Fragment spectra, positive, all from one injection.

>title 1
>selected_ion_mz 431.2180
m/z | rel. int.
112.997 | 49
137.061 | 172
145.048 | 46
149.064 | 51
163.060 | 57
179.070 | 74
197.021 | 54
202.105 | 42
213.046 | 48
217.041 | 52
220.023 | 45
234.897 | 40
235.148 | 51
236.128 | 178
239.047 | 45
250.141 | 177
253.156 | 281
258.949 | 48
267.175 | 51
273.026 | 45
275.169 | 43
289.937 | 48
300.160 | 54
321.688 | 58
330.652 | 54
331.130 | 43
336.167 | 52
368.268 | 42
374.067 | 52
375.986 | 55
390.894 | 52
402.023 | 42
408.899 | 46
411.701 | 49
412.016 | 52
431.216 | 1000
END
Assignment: Tentative composition C23H31N2O6+. Estimated probability 0.80. tR 2.8 min.
Peak assignments: 112.997 C3HN2O3+ | 137.061 C8H9O2+ | 145.048 C6H9O4+ | 163.060 C6H11O5+ | 179.070 C10H11O3+ | 220.023 C10H6NO5+ | 235.148 C18H19+ | 236.128 C13H18NO3+ | 253.156 C13H21N2O3+ | 267.175 C19H23O+ | 300.160 C18H22NO3+ | 331.130 C17H19N2O5+ | 431.216 C23H31N2O6+ precursor

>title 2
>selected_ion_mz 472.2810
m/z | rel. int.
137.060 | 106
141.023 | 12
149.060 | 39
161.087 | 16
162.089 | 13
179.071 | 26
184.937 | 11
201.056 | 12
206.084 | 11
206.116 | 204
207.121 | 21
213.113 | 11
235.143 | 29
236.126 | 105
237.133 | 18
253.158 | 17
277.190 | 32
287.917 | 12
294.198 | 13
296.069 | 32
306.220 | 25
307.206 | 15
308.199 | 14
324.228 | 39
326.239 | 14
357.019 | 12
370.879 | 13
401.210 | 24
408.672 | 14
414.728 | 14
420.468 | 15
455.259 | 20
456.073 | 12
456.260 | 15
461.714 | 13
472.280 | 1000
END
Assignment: Ion C26H38N3O5+, likely [M+H]+ of C26H37N3O5; structure open. Likely class: Phenols. A better scan would help confirm this. Estimated probability 0.88. tR 2.6 min.
Peak assignments: 137.060 C8H9O2+ | 149.060 C9H9O2+ | 179.071 C10H11O3+ | 201.056 C12H9O3+ | 213.113 C11H17O4+ | 235.143 C13H19N2O2+ | 253.158 C18H21O+ | 277.190 C16H25N2O2+ | 294.198 C19H24N3+ | 307.206 C22H27O+ | 324.228 C17H30N3O3+ | 472.280 C26H38N3O5+ precursor

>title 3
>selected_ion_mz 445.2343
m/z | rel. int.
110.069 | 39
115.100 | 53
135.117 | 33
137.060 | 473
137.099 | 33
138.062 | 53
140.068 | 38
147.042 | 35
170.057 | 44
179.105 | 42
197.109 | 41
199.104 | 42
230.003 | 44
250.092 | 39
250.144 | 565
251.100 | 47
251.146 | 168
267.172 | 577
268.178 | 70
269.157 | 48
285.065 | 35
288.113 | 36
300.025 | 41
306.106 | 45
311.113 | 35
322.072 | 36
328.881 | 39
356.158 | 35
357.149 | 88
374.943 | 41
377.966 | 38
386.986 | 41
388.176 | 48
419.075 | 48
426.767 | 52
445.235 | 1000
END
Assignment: Ion C24H33N2O6+, likely [M+H]+ of C24H32N2O6; structure open. Estimated probability 0.75. tR 3.1 min.
Peak assignments: 135.117 C10H15+ | 137.060 C8H9O2+ | 197.109 C13H13N2+ | 250.144 C14H20NO3+ | 267.172 C14H23N2O3+ | 388.176 C21H26NO6+ (loss of C3H7N) | 445.235 C24H33N2O6+ precursor
Structure candidates for C24H32N2O6 [M+H]+, most likely first: JBIR-94, COc1cc(CCC(=O)NCCCCNC(=O)CCc2ccc(O)c(OC)c2)ccc1O 0.38 | something else 0.62

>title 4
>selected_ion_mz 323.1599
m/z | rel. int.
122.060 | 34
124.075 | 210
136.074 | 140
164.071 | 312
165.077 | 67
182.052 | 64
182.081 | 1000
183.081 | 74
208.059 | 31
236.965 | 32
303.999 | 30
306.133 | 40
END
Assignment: Tentative composition C16H23N2O5+. Estimated probability 0.51. tR 2.6 min.
Peak assignments: 124.075 C7H10NO+ | 164.071 C9H10NO2+ | 182.081 C9H12NO3+ | 183.081 C13H11O+

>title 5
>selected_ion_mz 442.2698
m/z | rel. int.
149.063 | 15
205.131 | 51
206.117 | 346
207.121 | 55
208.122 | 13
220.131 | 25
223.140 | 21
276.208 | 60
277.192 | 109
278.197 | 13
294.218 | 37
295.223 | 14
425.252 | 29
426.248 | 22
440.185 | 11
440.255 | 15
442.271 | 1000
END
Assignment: Ion C25H36N3O4+, likely [M+H]+ of C25H35N3O4; structure open. Likely class: Phenols. Estimated probability 0.87. tR 2.5 min.
Peak assignments: 206.117 C12H16NO2+ | 220.131 C8H18N3O4+ | 276.208 C16H26N3O+ | 277.192 C16H25N2O2+ | 294.218 C16H28N3O2+ | 442.271 C25H36N3O4+ precursor
Structure candidates for C25H35N3O4 [M+H]+, most likely first: NCCCCN(CCCNC(=O)CCc1ccc(O)cc1)C(=O)CCc1ccc(O)cc1 (in silico) 0.11 | O=C(CCc1ccc(O)cc1)NCCCCNCCCNC(=O)CCc1ccc(O)cc1 (in silico) 0.05 | something else 0.84

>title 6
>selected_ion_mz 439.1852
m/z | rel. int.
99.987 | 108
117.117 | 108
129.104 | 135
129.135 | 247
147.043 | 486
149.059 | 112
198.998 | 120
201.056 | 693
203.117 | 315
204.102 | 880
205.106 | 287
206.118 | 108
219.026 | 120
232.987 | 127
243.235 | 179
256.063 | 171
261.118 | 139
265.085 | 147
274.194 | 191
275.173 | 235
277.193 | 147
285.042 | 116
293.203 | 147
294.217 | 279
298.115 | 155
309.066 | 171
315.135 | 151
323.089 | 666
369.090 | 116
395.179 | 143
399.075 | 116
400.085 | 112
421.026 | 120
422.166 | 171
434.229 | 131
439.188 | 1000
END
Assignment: Tentative composition C24H27N2O6+. A better scan would help confirm this. Estimated probability 0.68. tR 2.7 min.
Peak assignments: 147.043 C9H7O2+ | 149.059 C9H9O2+ | 203.117 C12H15N2O+ | 204.102 C12H14NO2+ | 206.118 C12H16NO2+ | 265.085 C17H13O3+ | 285.042 C15H9O6+ | 293.203 C20H25N2+ | 315.135 C17H19N2O4+ | 323.089 C19H15O5+ | 439.188 C24H27N2O6+ precursor

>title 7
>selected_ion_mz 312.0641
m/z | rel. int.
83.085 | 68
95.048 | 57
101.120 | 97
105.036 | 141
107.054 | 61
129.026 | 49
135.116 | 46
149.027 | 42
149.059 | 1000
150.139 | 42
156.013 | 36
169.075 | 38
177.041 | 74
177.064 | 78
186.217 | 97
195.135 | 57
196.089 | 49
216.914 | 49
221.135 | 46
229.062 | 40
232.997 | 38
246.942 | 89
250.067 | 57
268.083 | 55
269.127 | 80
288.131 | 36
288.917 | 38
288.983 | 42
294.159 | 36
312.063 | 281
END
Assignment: Ion C15H15NNaO3S+, likely [M+Na]+ of C15H15NO3S; structure open. Another ion of the same compound would help confirm this. Estimated probability 0.88. tR 3.1 min.
Peak assignments: 83.085 C6H11+ | 95.048 C4H8NaO+ | 105.036 C4H9OS+ | 149.027 C5H9O3S+ | 149.059 C9H9O2+ | 250.067 C14H13NNaS+ (loss of CH2O3) | 312.063 C15H15NNaO3S+ precursor

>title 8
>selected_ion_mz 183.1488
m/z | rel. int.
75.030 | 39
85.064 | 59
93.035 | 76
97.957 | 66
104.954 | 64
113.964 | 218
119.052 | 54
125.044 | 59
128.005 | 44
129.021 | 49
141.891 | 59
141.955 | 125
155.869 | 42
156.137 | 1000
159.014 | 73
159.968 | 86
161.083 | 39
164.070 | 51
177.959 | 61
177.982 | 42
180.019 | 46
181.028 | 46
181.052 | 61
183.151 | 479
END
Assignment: Ion C10H19N2O+, likely [M+H]+ of C10H18N2O; structure open. A better scan would help confirm this. Estimated probability 0.87. tR 3.0 min.
Peak assignments: 85.064 C5H9O+ (loss of C5H10N2) | 156.137 C9H18NO+ (loss of HCN) | 183.151 C10H19N2O+ precursor

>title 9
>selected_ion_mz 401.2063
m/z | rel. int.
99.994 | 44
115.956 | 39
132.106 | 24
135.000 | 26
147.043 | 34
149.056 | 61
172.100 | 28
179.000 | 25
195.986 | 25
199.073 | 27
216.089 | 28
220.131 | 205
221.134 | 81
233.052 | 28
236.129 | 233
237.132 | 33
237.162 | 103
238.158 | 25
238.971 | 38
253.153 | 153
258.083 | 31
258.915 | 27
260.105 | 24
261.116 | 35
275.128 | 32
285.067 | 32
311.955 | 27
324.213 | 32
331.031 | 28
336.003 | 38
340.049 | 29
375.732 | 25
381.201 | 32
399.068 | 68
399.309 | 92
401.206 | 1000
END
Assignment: Ion formula C22H29N2O5+; adduct and structure open. A better scan would help confirm this. tR 2.7 min.

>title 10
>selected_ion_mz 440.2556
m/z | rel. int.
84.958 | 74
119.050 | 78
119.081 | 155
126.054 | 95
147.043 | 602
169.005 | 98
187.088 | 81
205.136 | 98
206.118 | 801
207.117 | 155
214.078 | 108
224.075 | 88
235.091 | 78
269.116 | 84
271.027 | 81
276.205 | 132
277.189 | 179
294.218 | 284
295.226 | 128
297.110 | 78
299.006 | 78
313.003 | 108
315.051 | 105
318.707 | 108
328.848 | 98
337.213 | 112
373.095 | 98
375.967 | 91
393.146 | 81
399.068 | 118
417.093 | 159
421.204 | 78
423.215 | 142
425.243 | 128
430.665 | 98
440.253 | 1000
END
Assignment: Ion C25H34N3O4+, likely [M+H]+ of C25H33N3O4; structure open. Estimated probability 0.83. tR 2.6 min.
Peak assignments: 119.050 C8H7O+ | 119.081 C4H11N2O2+ | 126.054 C6H8NO2+ | 187.088 C11H11N2O+ | 206.118 C12H16NO2+ | 207.117 C16H15+ | 269.116 C17H17O3+ | 277.189 C16H25N2O2+ | 294.218 C16H28N3O2+ | 337.213 C18H29N2O4+ | 440.253 C25H34N3O4+ precursor
Structure candidates for C25H33N3O4 [M+H]+, most likely first: O=C(C=Cc1ccc(O)cc1)NCCCCNCCCNC(=O)CCc1ccc(O)cc1 (in silico) 0.20 | something else 0.80

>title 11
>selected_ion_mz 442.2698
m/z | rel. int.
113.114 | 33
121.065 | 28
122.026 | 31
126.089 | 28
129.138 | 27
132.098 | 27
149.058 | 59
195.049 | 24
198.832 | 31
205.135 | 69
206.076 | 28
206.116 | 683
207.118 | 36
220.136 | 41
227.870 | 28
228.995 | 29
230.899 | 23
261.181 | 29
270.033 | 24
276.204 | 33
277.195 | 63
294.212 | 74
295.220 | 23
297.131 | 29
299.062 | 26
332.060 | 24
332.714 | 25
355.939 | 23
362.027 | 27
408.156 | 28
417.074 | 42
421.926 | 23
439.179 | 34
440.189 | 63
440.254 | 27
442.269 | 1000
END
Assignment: Tentative composition C25H36N3O4+. Estimated probability 0.57. tR 2.5 min.
Peak assignments: 121.065 C8H9O+ | 205.135 C12H17N2O+ | 206.116 C12H16NO2+ | 261.181 C12H25N2O4+ | 277.195 C21H25+ | 442.269 C25H36N3O4+ precursor

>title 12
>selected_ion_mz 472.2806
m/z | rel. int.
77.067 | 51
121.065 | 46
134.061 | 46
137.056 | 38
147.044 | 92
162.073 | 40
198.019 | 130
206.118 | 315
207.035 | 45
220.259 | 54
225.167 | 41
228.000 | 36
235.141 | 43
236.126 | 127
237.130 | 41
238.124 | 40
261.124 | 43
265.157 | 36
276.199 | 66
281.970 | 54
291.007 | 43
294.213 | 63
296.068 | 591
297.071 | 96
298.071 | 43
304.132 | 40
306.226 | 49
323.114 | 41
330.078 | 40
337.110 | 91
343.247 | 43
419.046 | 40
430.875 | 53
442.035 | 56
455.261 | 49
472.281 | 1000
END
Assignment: Ion formula C26H38N3O5+; adduct and structure open. A better scan would help confirm this. tR 2.6 min.

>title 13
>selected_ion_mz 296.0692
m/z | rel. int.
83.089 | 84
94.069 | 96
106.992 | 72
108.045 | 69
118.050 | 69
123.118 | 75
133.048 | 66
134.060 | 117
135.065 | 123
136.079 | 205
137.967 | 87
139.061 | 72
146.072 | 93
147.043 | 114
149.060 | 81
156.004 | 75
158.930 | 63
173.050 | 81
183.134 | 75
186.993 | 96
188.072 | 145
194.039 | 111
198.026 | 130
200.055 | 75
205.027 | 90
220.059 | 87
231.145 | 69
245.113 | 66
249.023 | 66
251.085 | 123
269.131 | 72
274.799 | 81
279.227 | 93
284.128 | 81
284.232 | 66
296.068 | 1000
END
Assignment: Tentative composition C12H14N3O4S+. tR 3.0 min.

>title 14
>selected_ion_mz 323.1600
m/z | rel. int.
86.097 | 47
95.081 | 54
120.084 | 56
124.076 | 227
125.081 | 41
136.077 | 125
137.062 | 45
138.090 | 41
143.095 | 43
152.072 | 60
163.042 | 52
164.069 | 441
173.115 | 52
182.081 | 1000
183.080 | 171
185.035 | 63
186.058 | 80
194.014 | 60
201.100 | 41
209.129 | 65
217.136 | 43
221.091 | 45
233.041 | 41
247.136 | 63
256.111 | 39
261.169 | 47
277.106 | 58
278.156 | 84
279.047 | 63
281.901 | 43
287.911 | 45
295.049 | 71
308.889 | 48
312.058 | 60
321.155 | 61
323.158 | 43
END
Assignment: Tentative composition C16H23N2O5+. A better scan would help confirm this. Estimated probability 0.76. tR 2.6 min.
Peak assignments: 86.097 C5H12N+ | 124.076 C7H10NO+ | 136.077 C8H10NO+ | 138.090 C8H12NO+ | 164.069 C9H10NO2+ | 182.081 C9H12NO3+ | 183.080 C13H11O+ | 209.129 C11H17N2O2+ | 221.091 C11H13N2O3+ | 277.106 C15H17O5+ (loss of CH6N2)

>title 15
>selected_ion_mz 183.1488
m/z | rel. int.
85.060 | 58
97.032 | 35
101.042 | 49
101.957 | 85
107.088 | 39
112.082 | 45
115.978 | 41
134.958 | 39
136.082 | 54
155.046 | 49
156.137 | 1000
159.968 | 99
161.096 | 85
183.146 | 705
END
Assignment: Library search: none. Candidate ion formulas, none certain: C10H19N2O+ (26% of fragment height). Mass differences fit HCN to 156.137. tR 3.0 min.

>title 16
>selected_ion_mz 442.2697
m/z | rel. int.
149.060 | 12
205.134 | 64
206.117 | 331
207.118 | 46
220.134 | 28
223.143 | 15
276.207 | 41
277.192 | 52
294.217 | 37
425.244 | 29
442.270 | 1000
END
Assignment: Ion C25H36N3O4+, likely [M+H]+ of C25H35N3O4; structure open. Likely class: Phenols. Estimated probability 0.88. tR 2.6 min.
Peak assignments: 205.134 C12H17N2O+ | 206.117 C12H16NO2+ | 220.134 C13H18NO2+ | 223.143 C12H19N2O2+ | 276.207 C16H26N3O+ | 277.192 C16H25N2O2+ | 294.217 C16H28N3O2+ | 425.244 C25H33N2O4+ (loss of NH3) | 442.270 C25H36N3O4+ precursor
Structure candidates for C25H35N3O4 [M+H]+, most likely first: NCCCCN(CCCNC(=O)CCc1ccc(O)cc1)C(=O)CCc1ccc(O)cc1 (in silico) 0.11 | O=C(CCc1ccc(O)cc1)NCCCCNCCCNC(=O)CCc1ccc(O)cc1 (in silico) 0.05 | something else 0.84

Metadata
Organism: Homo sapiens
Instrument: impact
Study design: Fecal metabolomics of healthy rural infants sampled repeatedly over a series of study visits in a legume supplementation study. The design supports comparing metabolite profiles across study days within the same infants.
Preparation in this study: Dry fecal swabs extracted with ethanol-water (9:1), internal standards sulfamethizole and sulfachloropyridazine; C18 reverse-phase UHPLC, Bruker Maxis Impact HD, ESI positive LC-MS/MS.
This injection: clinical group: healthy; material: feces; time: day 18; extract: ethanol-water (9:1); method: C18 reverse phase, ESI positive, Maxis Impact HD
Dataset: Malawi Legume Study
